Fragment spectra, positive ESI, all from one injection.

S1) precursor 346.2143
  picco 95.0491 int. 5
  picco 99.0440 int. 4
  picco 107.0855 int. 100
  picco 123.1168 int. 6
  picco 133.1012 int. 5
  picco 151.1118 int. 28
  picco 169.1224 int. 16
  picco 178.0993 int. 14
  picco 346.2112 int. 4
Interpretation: Candidate ion formulas, none certain: C17H33NO4P+ (score 0.21, explains 97%). By mass alone: 169.1224 C10H17O2+, 151.1118 C10H15O+, 133.1012 C10H13+, 123.1168 C9H15+, 107.0855 C8H11+. RT 8.4 min.

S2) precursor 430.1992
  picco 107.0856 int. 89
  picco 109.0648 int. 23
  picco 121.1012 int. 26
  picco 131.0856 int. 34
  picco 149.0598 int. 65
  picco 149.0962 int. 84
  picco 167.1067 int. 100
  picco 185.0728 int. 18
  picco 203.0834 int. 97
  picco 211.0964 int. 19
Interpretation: Candidate ion formulas, none certain: C20H33NO7P+ (score 0.40, explains 100%). By mass alone: 167.1067 C10H15O2+, 149.0962 C10H13O+, 131.0856 C10H11+, 121.1012 C9H13+, 109.0648 C7H9O+, 107.0856 C8H11+. RT 10.1 min.

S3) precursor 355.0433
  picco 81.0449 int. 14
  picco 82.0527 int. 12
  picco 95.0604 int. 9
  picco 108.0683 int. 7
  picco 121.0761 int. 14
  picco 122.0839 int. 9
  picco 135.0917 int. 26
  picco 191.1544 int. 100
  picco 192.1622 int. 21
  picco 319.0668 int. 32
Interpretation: Precursor loses HCl to 319.0668. By mass alone: 135.0917 C8H11N2+, 121.0761 C7H9N2+, 95.0604 C5H7N2+, 81.0449 C4H5N2+. RT 8.2 min.

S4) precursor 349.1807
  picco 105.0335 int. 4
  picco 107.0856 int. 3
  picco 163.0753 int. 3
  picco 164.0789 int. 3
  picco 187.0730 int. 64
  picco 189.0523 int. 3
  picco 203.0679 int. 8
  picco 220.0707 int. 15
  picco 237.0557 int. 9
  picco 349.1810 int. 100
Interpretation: Ion formula probably C18H30NaO3S+. RT 10.3 min.
Assigned peaks: 105.0335: C7H5O+ | 107.0856: C8H11+ | 163.0753: C10H11O2+ | 187.0730: C10H12NaO2+ | 189.0523: C9H10NaO3+ | 203.0679: C10H12NaO3+ | 237.0557: C10H14NaO3S+ | 349.1810: C18H30NaO3S+ precursor

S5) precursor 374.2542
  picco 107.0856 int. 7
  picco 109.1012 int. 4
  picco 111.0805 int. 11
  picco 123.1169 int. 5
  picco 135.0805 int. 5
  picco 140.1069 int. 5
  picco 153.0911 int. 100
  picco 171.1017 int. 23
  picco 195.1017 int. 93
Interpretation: C19H36NO6+; most likely C19H32O6 as [M+NH4]+. No structure assigned. RT 10.0 min.
Assigned peaks: 107.0856: C8H11+ | 109.1012: C8H13+ | 111.0805: C7H11O+ | 123.1169: C9H15+ | 135.0805: C9H11O+ | 153.0911: C9H13O2+ | 171.1017: C9H15O3+ | 195.1017: C11H15O3+

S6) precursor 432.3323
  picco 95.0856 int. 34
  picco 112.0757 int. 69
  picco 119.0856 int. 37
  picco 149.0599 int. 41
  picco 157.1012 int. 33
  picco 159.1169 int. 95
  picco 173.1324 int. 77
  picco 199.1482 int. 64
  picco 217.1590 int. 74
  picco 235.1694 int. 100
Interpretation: Ion formula probably C23H46NO6+. This spectrum alone may not be enough to confirm it. RT 9.9 min.
Assigned peaks: 95.0856: C7H11+ | 119.0856: C9H11+ | 149.0599: C9H9O2+ | 157.1012: C12H13+ | 159.1169: C12H15+ | 173.1324: C13H17+ | 199.1482: C15H19+ | 217.1590: C15H21O+ | 235.1694: C15H23O2+

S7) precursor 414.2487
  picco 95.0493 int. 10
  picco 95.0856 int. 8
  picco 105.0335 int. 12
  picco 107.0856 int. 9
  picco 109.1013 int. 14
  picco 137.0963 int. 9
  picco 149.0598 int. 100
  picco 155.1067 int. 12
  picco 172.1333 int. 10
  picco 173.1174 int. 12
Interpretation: C21H36NO7+; most likely C21H32O7 as [M+NH4]+. No structure assigned. RT 9.7 min.
Assigned peaks: 95.0493: C6H7O+ | 95.0856: C7H11+ | 105.0335: C7H5O+ | 107.0856: C8H11+ | 109.1013: C8H13+ | 137.0963: C9H13O+ | 149.0598: C9H9O2+ | 155.1067: C9H15O2+ | 172.1333: C9H18NO2+ | 173.1174: C9H17O3+

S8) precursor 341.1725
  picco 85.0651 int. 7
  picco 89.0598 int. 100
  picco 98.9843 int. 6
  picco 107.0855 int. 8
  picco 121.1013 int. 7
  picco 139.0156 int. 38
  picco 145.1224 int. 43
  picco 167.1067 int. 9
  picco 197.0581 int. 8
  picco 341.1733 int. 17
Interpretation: Ion formula probably C14H30O7P+. RT 7.8 min.
Assigned peaks: 85.0651: C5H9O+ | 89.0598: C4H9O2+ | 98.9843: H4O4P+ | 107.0855: C8H11+ | 121.1013: C9H13+ | 139.0156: C3H8O4P+ | 145.1224: C8H17O2+ | 167.1067: C10H15O2+ | 197.0581: C6H14O5P+ | 341.1733: C14H30O7P+ precursor

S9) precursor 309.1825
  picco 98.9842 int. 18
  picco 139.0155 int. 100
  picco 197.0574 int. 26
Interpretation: Ion formula probably C14H30O5P+. RT 10.0 min.
Assigned peaks: 98.9842: H4O4P+ | 139.0155: C3H8O4P+ | 197.0574: C6H14O5P+

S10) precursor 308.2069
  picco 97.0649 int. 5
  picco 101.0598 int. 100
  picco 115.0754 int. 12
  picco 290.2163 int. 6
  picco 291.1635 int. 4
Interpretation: Ion formula probably C14H30NO6+. RT 6.6 min.
Assigned peaks: 97.0649: C6H9O+ | 101.0598: C5H9O2+ | 115.0754: C6H11O2+

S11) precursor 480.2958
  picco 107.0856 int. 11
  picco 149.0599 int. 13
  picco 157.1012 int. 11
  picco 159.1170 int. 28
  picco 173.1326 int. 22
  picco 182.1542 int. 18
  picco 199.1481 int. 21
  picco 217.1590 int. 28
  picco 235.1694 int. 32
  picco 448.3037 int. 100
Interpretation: C26H42NO7+; most likely C26H38O7 as [M+NH4]+. No structure assigned. Class: Prenol lipids. RT 9.9 min.
Assigned peaks: 107.0856: C8H11+ | 149.0599: C9H9O2+ | 157.1012: C12H13+ | 159.1170: C12H15+ | 173.1326: C13H17+ | 182.1542: C11H20NO+ | 199.1481: C15H19+ | 217.1590: C15H21O+ | 235.1694: C15H23O2+

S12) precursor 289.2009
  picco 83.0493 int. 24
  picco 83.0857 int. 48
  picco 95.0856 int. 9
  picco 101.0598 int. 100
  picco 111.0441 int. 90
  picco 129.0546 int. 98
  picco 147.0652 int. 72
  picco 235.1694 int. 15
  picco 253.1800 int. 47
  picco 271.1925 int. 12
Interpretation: [M+H]+ of C15H28O5; a weak lead is 6-(9-hydroxynonoxy)-6-oxohexanoic acid, O=C(O)CCCCC(=O)OCCCCCCCCCO or something close to it. RT 8.1 min.
Candidates for C15H28O5 [M+H]+, with the chance of each: 37% 6-(9-hydroxynonoxy)-6-oxohexanoic acid, O=C(O)CCCCC(=O)OCCCCCCCCCO | 63% something else
Assigned peaks: 83.0493: C5H7O+ | 83.0857: C6H11+ | 95.0856: C7H11+ | 101.0598: C5H9O2+ | 111.0441: C6H7O2+ | 129.0546: C6H9O3+ | 147.0652: C6H11O4+ | 235.1694: C15H23O2+ | 253.1800: C15H25O3+

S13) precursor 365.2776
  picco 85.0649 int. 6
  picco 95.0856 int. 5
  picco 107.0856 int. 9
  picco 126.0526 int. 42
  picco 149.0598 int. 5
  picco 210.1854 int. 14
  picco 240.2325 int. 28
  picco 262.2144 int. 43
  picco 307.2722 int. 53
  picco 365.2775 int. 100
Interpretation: [M+Na]+ of C19H38N2O3; probably Lauramidopropyl betaine, CCCCCCCCCCCC(=O)NCCC[N+](C)(C)CC(=O)[O-] or a near isomer. Class: Carboxylic acids and derivatives. RT 8.6 min.
Candidates for C19H38N2O3 [M+Na]+, with the chance of each: 87% Lauramidopropyl betaine, CCCCCCCCCCCC(=O)NCCC[N+](C)(C)CC(=O)[O-] | 13% something else
Assigned peaks: 85.0649: C5H9O+ | 95.0856: C7H11+ | 107.0856: C8H11+ | 126.0526: C4H9NNaO2+ | 149.0598: C9H9O2+ | 210.1854: C13H24NO+ | 240.2325: C15H30NO+ | 262.2144: C15H29NNaO+ | 307.2722: C17H36N2NaO+ | 365.2775: C19H38N2NaO3+ precursor

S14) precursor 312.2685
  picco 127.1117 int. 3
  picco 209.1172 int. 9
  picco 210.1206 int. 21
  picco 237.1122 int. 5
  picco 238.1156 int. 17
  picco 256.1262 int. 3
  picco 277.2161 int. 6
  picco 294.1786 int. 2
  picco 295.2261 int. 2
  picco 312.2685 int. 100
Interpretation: Not annotated. RT 9.3 min.

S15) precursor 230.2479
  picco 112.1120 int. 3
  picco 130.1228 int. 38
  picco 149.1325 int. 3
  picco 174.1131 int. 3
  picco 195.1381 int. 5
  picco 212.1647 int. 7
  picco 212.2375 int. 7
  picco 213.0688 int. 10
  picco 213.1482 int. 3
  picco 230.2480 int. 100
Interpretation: C14H32NO+; most likely C14H31NO as [M+H]+. No structure assigned. RT 8.5 min.
Assigned peaks: 112.1120: C7H14N+ | 130.1228: C7H16NO+ | 212.2375: C14H30N+ | 230.2480: C14H32NO+ precursor

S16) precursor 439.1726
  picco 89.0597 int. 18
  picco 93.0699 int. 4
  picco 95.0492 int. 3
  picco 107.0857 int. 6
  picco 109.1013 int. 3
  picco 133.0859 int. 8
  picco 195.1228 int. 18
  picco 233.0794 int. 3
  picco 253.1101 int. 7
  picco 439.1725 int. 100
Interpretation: C20H32KO8+; most likely C20H32O8 as [M+K]+. No structure assigned. This ion alone may not settle the call. RT 9.6 min.
Assigned peaks: 89.0597: C4H9O2+ | 93.0699: C7H9+ | 95.0492: C6H7O+ | 107.0857: C8H11+ | 109.1013: C8H13+ | 133.0859: C6H13O3+ | 195.1228: C8H19O5+ | 233.0794: C8H18KO5+ | 439.1725: C20H32KO8+ precursor

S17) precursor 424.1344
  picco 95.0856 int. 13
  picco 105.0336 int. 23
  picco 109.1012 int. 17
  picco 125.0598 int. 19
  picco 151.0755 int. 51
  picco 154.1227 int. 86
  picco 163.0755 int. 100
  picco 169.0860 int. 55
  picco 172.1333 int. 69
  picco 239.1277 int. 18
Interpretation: Candidate ion formulas, none certain: C14H28NNaO10P+ (score 0.23, explains 100%). By mass alone: 172.1333 C9H18NO2+, 169.0860 C9H13O3+, 154.1227 C9H16NO+, 151.0755 C9H11O2+, 125.0598 C7H9O2+, 109.1012 C8H13+, 95.0856 C7H11+. RT 9.9 min.

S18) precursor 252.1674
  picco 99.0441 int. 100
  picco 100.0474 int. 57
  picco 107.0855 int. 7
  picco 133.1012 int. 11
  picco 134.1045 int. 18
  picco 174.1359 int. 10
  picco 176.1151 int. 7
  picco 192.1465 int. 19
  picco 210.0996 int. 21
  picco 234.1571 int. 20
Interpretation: Composition C15H23O3+; not identified further. The selected precursor is its M+1 isotope peak. RT 8.3 min.

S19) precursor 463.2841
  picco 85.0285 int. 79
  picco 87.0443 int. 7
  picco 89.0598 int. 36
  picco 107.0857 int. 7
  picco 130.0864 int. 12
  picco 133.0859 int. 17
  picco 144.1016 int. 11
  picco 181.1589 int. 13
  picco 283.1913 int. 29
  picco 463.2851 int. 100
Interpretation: Candidate ion formulas, none certain: C22H43N2O6S+ (score 0.10, explains 93%). By mass alone: 144.1016 C7H14NO2+, 133.0859 C6H13O3+, 130.0864 C6H12NO2+, 107.0857 C8H11+, 89.0598 C4H9O2+, 87.0443 C4H7O2+, 85.0285 C4H5O2+. Often a marker: 133.0859 (polyethylene glycol unit), 89.0598 (polyethylene glycol unit); isomers are possible. RT 6.6 min.

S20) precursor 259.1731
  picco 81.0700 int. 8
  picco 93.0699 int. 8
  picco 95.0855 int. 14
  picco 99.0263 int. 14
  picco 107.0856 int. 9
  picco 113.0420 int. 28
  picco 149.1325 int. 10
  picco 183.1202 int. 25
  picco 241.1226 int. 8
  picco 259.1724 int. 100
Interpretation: Ion formula probably C13H24NO4+. The selected precursor is its M+1 isotope peak. RT 8.8 min.

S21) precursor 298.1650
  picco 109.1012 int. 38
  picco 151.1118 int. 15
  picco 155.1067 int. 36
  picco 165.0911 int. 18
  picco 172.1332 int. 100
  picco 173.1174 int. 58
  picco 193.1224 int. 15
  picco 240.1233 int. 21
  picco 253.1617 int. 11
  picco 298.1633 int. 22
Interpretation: Ion formula probably C15H24NO5+. RT 9.2 min.
Assigned peaks: 109.1012: C8H13+ | 151.1118: C10H15O+ | 155.1067: C9H15O2+ | 165.0911: C10H13O2+ | 172.1332: C9H18NO2+ | 173.1174: C9H17O3+ | 193.1224: C12H17O2+ | 240.1233: C12H18NO4+ | 298.1633: C15H24NO5+ precursor

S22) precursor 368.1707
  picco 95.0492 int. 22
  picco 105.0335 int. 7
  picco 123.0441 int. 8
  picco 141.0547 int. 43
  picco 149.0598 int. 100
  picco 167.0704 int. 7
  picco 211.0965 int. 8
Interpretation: C18H26NO7+; most likely C18H22O7 as [M+NH4]+. No structure assigned. RT 8.4 min.
Assigned peaks: 95.0492: C6H7O+ | 105.0335: C7H5O+ | 123.0441: C7H7O2+ | 141.0547: C7H9O3+ | 149.0598: C9H9O2+ | 167.0704: C9H11O3+ | 211.0965: C11H15O4+

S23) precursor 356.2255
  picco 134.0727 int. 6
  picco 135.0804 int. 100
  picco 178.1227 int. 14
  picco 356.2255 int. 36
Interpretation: Candidate ion formulas, none certain: C19H34NO3S+ (score 0.76, explains 100%). Top candidate: [M+H]+ of C19H33NO3S. Assuming C19H34NO3S+: assigned ions: 178.1227 C11H16NO+, 135.0804 C9H11O+. RT 7.5 min.

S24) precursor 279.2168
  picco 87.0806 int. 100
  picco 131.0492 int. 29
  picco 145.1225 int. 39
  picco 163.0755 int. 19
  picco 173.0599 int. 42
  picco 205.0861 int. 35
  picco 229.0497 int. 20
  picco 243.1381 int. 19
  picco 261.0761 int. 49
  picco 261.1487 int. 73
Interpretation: C14H31O5+; most likely C14H30O5 as [M+H]+. No structure assigned. Some main peaks are unassigned, so the spectrum may be mixed. RT 6.8 min.

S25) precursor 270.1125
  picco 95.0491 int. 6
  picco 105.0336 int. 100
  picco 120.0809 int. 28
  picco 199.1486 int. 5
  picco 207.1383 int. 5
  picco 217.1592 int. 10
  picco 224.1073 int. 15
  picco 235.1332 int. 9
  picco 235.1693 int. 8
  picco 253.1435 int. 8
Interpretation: [M+H]+ of C16H15NO3; a weak lead is N-Benzoyl-l-phenylalanine, O=C(NC(Cc1ccccc1)C(=O)O)c1ccccc1 or something close to it. RT 7.4 min.
Candidates for C16H15NO3 [M+H]+, with the chance of each: 41% N-Benzoyl-l-phenylalanine, O=C(NC(Cc1ccccc1)C(=O)O)c1ccccc1 | 59% something else
Assigned peaks: 95.0491: C6H7O+ | 105.0336: C7H5O+ | 120.0809: C8H10N+ | 224.1073: C15H14NO+

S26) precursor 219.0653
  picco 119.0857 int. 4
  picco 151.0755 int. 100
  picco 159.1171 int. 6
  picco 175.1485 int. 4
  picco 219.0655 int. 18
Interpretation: Ion formula probably C12H11O4+. RT 9.0 min.
Assigned peaks: 119.0857: C9H11+ | 219.0655: C12H11O4+ precursor

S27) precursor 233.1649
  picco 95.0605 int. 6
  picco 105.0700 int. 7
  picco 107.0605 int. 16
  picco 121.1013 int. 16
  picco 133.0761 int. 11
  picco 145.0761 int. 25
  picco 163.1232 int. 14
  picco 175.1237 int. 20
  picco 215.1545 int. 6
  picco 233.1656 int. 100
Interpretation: Ion formula probably C14H21N2O+. RT 6.8 min.
Assigned peaks: 95.0605: C5H7N2+ | 105.0700: C8H9+ | 107.0605: C6H7N2+ | 121.1013: C9H13+ | 133.0761: C8H9N2+ | 145.0761: C9H9N2+ | 163.1232: C10H15N2+ | 175.1237: C11H15N2+ | 215.1545: C14H19N2+ | 233.1656: C14H21N2O+ precursor

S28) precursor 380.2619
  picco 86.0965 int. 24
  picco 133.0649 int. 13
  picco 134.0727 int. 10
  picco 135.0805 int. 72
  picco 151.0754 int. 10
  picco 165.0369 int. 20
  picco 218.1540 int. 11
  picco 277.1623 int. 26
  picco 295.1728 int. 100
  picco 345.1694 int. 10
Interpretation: Candidate ion formulas, none certain: C22H38NO2S+ (score 0.16, explains 83%). By mass alone: 151.0754 C9H11O2+, 135.0805 C9H11O+, 86.0965 C5H12N+. Often a marker: 86.0965 (leucine or isoleucine immonium); isomers are possible. RT 7.7 min.

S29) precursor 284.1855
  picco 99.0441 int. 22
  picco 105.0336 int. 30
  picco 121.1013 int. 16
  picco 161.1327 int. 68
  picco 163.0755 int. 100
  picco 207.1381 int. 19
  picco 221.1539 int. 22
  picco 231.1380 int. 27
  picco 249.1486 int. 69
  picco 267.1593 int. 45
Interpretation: C15H26NO4+; most likely C15H22O4 as [M+NH4]+. No structure assigned. RT 7.5 min.
Assigned peaks: 99.0441: C5H7O2+ | 105.0336: C7H5O+ | 121.1013: C9H13+ | 161.1327: C12H17+ | 207.1381: C13H19O2+ | 221.1539: C14H21O2+ | 231.1380: C15H19O2+ | 249.1486: C15H21O3+ | 267.1593: C15H23O4+

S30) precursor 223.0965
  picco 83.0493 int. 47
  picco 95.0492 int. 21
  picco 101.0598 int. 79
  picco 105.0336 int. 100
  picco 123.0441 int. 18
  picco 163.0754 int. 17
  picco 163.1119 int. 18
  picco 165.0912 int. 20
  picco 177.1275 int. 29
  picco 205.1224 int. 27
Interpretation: Ion formula probably C12H15O4+. This spectrum alone may not be enough to confirm it. RT 7.1 min.
Assigned peaks: 83.0493: C5H7O+ | 95.0492: C6H7O+ | 101.0598: C5H9O2+ | 105.0336: C7H5O+ | 123.0441: C7H7O2+ | 163.0754: C10H11O2+ | 165.0912: C10H13O2+

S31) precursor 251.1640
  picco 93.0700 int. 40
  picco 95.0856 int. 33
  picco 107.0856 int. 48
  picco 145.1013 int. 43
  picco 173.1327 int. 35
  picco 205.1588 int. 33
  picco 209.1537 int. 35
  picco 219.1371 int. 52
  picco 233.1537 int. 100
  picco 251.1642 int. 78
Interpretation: C15H23O3+; most likely C15H22O3 as [M+H]+. No structure assigned. This scan alone may not settle the call. RT 7.7 min.
Assigned peaks: 93.0700: C7H9+ | 95.0856: C7H11+ | 107.0856: C8H11+ | 145.1013: C11H13+ | 173.1327: C13H17+ | 205.1588: C14H21O+ | 209.1537: C13H21O2+ | 219.1371: C14H19O2+ | 233.1537: C15H21O2+ | 251.1642: C15H23O3+ precursor

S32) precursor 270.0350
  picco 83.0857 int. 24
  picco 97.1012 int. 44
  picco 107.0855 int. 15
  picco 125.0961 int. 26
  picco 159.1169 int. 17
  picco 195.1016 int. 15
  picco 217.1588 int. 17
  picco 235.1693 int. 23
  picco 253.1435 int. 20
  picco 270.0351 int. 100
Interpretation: No confident match or formula. RT 7.8 min.

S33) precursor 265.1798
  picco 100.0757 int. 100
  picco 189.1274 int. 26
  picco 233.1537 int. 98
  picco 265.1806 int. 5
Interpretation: Composition C16H25O3+; not identified further. RT 8.9 min.
Assigned peaks: 189.1274: C13H17O+ | 233.1537: C15H21O2+ | 265.1806: C16H25O3+ precursor

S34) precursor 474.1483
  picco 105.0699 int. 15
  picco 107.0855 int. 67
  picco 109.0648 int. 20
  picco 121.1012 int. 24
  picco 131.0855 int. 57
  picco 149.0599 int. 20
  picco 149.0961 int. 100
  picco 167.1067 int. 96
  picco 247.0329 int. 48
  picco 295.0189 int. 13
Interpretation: Candidate ion formulas, none certain: C20H25N3NaO9+ (score 0.23, explains 98%). By mass alone: 167.1067 C10H15O2+, 149.0961 C10H13O+, 131.0855 C10H11+, 121.1012 C9H13+, 109.0648 C7H9O+, 107.0855 C8H11+, 105.0699 C8H9+. RT 10.3 min.

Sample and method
Source given for the study: environmental samples
Instrument: Q Exactive
Study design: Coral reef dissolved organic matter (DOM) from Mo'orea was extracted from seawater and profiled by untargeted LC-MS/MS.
Material: seawater DOM (PPL extract)
Method: Q Exactive LC-MS/MS, PPL extract
Setting: coral reef, Mo'orea
Project: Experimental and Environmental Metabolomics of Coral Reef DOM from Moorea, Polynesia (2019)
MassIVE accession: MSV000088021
